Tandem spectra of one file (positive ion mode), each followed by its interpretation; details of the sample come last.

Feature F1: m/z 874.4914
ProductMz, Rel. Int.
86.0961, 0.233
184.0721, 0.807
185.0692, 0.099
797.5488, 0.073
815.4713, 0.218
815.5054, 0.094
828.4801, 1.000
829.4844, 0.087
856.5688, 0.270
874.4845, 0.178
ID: Precursor loses CH2O2 to 828.4801. Low-mass fragments fit 86.0961 C5H12N+.

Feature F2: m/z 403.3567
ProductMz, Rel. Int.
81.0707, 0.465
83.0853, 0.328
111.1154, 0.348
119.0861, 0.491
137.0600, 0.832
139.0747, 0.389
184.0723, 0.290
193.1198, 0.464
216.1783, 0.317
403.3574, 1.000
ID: Tentative formulas, best first: C27H47O2+ (score 0.65, explains 49%). If C27H47O2+: fragments: 137.0600 C8H9O2+, 119.0861 C9H11+.

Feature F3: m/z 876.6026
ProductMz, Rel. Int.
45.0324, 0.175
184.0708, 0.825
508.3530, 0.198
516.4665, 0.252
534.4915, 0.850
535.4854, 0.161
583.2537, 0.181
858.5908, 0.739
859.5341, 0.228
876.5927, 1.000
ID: Precursor loses H2O to 858.5908. Low-mass fragments fit 45.0324 C2H5O+.

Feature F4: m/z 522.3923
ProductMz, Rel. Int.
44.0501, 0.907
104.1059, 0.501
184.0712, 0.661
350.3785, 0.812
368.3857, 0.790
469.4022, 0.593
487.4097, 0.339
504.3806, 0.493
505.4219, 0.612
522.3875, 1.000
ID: Precursor loses H2O to 504.3806. Fragments: 368.3857 C24H50NO+, 350.3785 C24H48N+, 104.1059 C5H14NO+, 44.0501 C2H6N+. Ion formula probably C27H57NO6P+. (p = 0.57).

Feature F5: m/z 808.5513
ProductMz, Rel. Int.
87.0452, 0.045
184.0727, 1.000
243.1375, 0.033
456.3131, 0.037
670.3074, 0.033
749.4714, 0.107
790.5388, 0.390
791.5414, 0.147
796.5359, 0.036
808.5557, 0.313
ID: Precursor loses H2O to 790.5388. Assigned ions: 790.5388 C45H77NO8P+, 184.0727 C5H15NO4P+. Ion formula probably C45H79NO9P+.

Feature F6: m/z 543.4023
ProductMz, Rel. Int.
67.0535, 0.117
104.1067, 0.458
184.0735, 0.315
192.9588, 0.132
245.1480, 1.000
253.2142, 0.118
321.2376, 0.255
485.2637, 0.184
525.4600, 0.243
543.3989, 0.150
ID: Low-mass fragments fit 104.1067 C5H14NO+. Commonly read as 104.1067 (choline), though other structures fit.

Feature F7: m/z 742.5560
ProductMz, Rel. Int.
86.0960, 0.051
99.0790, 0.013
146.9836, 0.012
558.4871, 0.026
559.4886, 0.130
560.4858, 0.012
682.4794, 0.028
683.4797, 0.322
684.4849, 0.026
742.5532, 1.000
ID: Precursor loses C3H9N to 683.4797. Low-mass fragments fit 86.0960 C5H12N+.

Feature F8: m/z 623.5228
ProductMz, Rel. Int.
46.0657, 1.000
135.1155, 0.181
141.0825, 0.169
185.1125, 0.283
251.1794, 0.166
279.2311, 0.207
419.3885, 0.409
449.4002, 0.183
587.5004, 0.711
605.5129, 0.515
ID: Precursor loses H2O to 605.5129, 2 H2O to 587.5004. Low-mass fragments fit 46.0657 C2H8N+.

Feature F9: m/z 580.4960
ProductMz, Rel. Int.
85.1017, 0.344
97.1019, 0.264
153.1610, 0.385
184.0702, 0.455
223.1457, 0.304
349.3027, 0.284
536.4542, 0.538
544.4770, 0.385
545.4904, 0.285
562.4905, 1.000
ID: Precursor loses 2 H2O to 544.4770. Low-mass fragments fit 97.1019 C7H13+, 85.1017 C6H13+.

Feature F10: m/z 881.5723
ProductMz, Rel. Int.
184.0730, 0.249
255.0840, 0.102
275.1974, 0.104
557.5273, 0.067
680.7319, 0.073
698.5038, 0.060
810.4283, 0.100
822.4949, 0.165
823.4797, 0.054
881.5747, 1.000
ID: Precursor loses C3H9N to 822.4949.

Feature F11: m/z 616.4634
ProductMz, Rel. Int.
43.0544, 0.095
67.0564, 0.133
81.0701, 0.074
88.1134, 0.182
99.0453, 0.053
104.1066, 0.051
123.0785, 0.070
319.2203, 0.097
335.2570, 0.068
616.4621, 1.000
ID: Low-mass fragments fit 104.1066 C5H14NO+, 81.0701 C6H9+, 43.0544 C3H7+. Commonly read as 104.1066 (choline), though other structures fit.

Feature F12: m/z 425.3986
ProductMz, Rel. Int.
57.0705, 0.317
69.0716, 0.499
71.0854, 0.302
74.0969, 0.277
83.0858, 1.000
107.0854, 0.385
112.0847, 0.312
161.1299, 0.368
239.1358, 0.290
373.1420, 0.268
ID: Low-mass fragments fit 107.0854 C8H11+, 83.0858 C6H11+, 74.0969 C4H12N+, 71.0854 C5H11+, 57.0705 C4H9+.

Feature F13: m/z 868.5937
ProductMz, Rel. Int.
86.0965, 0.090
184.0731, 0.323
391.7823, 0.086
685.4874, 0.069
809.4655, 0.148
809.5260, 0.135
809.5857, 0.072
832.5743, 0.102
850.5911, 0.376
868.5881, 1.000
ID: Precursor loses 2 H2O to 832.5743. Low-mass fragments fit 86.0965 C5H12N+.

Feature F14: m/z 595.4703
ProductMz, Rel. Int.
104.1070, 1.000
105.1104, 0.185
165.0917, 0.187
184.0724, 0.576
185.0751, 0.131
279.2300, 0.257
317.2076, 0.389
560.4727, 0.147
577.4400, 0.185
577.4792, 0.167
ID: Low-mass fragments fit 104.1070 C5H14NO+. Commonly read as 104.1070 (choline), though other structures fit.

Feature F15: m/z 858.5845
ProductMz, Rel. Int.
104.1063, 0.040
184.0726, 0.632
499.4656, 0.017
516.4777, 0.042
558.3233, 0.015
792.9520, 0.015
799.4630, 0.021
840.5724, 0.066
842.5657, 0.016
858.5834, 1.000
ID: Precursor loses H2O to 840.5724. Likely formula C46H84NO11P ([M+H]+, ion C46H85NO11P+). A better scan would help confirm this. (p = 0.75).
Chance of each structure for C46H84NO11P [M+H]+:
CCCCCCCCCCCCCCCCCC(=O)OC(COC(=O)CCCC=CCC1C(O)CC(=O)C1C=CC(O)CCCCC)COP(=O)([O-])OCC[N+](C)(C)C: 4%
CCCCCCCCCCCCCCCCCC(=O)OCC(COP(=O)([O-])OCC[N+](C)(C)C)OC(=O)CCCC=CCC1C(O)CC(=O)C1C=CC(O)CCCCC: 4%
CCCCCCCCC=CCCCCCCC=COC(COC(=O)CCCCC(=O)CC1C(O)CC(O)C1C=CC(O)CCCCC)COP(=O)([O-])OCC[N+](C)(C)C: 3%
CCC=CCC(C=CC1C2CC(OO2)C1CC=CCCCC(=O)OC(COCCCCCCCCCCCCCCCCCC)COP(=O)([O-])OCC[N+](C)(C)C)OO: 3%
other: 86%

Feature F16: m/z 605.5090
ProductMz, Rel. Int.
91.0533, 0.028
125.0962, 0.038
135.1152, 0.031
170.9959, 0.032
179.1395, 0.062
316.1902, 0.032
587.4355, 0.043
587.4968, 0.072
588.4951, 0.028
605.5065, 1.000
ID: Precursor loses H2O to 587.4968.

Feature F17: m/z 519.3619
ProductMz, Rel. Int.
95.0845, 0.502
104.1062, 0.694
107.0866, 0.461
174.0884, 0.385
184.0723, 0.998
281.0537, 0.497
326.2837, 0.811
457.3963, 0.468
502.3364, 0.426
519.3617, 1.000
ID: Precursor loses NH3 to 502.3364. Low-mass fragments fit 107.0866 C8H11+, 104.1062 C5H14NO+. Commonly read as 104.1062 (choline), though other structures fit.

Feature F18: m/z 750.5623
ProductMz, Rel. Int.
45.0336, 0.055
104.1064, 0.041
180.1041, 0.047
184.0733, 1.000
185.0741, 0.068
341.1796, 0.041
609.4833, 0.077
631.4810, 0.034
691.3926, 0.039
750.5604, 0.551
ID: Ion formula probably C40H81NO9P+. (p = 0.81).
Chance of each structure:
CCCCCCCCCCCCCCCC(=O)OC(C(=O)CCCCCCCCCCCCCCC)C(COP(=O)(O)OCC[N+](C)(C)C)OO as [M]+: 13%
CCCCCCCCCCCCCCCC(=O)OC(C(=O)CCCCCCCCCCCCCCC)C(COP(=O)([O-])OCC[N+](C)(C)C)OO as [M+H]+: 4%
other: 83%

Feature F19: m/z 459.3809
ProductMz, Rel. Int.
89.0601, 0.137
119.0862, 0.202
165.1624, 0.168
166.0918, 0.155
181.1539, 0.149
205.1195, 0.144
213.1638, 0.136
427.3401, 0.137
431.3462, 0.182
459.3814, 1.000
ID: Low-mass fragments fit 119.0862 C9H11+, 89.0601 C4H9O2+. Commonly read as 89.0601 (polyethylene glycol unit), though other structures fit. Tentative formulas, best first: C25H51N2O5+ (score 0.11, explains 57%).

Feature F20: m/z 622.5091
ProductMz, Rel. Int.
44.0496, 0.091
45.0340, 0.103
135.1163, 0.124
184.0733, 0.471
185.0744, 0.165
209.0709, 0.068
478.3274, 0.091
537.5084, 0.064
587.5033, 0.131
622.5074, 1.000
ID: Low-mass fragments fit 135.1163 C10H15+, 45.0340 C2H5O+, 44.0496 C2H6N+.

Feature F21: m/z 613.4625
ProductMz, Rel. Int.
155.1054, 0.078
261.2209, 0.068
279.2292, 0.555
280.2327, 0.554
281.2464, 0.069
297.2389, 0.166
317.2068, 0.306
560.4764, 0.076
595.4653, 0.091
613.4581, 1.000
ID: Unknown.

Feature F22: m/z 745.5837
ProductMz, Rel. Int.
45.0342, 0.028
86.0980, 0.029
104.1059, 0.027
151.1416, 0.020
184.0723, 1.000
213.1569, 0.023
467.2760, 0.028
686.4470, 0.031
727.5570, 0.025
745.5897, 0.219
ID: Likely formula C41H81N2O7P ([M+H]+, ion C41H82N2O7P+). (p = 0.77).

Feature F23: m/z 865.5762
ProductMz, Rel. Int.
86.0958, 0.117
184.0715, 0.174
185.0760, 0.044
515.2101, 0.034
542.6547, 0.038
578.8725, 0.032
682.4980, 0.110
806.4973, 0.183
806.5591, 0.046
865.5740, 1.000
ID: Precursor loses C3H9N to 806.4973. Low-mass fragments fit 86.0958 C5H12N+.

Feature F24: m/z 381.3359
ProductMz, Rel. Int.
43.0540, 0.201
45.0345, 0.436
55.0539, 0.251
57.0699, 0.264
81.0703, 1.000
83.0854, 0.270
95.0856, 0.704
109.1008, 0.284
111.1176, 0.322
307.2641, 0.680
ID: Main product ions: 95.0856 C7H11+, 81.0703 C6H9+. Ion formula probably C24H45O3+. (p = 0.81).

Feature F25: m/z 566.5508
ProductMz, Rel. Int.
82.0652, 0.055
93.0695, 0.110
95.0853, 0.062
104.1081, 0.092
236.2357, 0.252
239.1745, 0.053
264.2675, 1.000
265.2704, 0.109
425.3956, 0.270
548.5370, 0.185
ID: Precursor loses H2O to 548.5370. Peaks explained: 548.5370 C36H70NO2+, 425.3956 C27H53O3+, 264.2675 C18H34N+, 236.2357 C16H30N+, 95.0853 C7H11+, 93.0695 C7H9+. A weak lead: Cer 36:1;O2, C36H71NO3, [M+H]+. (p = 0.57).

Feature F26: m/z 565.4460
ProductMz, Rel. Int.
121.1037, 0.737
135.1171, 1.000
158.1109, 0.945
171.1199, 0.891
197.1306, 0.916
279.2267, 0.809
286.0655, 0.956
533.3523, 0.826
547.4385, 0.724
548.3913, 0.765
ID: Low-mass fragments fit 135.1171 C10H15+.

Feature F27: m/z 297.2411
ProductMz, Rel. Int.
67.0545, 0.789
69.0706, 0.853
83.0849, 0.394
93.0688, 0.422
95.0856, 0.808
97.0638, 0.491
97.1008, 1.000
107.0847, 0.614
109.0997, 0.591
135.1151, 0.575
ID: Ion formula probably C18H33O3+. A better scan would help confirm this. (p = 0.67).

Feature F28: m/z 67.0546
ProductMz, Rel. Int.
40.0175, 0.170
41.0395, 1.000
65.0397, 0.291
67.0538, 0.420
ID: Ion formula probably C5H7+. (p = 0.89).

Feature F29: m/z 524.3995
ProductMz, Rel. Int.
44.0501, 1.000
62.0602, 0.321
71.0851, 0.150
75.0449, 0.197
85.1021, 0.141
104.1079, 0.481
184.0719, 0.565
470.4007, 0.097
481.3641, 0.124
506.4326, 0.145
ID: Low-mass fragments fit 104.1079 C5H14NO+, 75.0449 C3H7O2+, 71.0851 C5H11+, 62.0602 C2H8NO+, 44.0501 C2H6N+. Commonly read as 104.1079 (choline), though other structures fit.

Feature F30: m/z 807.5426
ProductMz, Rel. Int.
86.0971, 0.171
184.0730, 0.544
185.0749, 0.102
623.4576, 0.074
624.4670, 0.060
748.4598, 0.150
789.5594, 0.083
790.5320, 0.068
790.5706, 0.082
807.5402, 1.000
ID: Low-mass fragments fit 86.0971 C5H12N+.

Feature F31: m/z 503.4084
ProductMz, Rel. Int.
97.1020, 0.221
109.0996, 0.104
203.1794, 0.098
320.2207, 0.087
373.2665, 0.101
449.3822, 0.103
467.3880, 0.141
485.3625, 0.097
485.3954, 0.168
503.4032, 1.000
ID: Precursor loses H2O to 485.3954, 2 H2O to 467.3880. Low-mass fragments fit 97.1020 C7H13+.

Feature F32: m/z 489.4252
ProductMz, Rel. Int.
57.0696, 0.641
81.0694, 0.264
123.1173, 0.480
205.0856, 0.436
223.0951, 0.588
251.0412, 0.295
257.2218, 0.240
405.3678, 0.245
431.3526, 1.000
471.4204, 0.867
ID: Low-mass fragments fit 123.1173 C9H15+, 81.0694 C6H9+, 57.0696 C4H9+.

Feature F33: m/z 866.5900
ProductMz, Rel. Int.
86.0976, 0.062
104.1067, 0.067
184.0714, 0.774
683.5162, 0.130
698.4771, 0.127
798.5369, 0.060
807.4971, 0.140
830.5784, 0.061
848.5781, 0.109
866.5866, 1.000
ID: Precursor loses H2O to 848.5781. Low-mass fragments fit 104.1067 C5H14NO+.

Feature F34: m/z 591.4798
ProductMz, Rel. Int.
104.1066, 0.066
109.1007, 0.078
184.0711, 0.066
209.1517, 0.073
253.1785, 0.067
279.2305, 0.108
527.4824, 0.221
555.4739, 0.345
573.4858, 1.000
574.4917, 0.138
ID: Low-mass fragments fit 109.1007 C8H13+, 104.1066 C5H14NO+.

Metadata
Species: Homo sapiens
Acquired on: 6545 Q-TOF LC/MS
Data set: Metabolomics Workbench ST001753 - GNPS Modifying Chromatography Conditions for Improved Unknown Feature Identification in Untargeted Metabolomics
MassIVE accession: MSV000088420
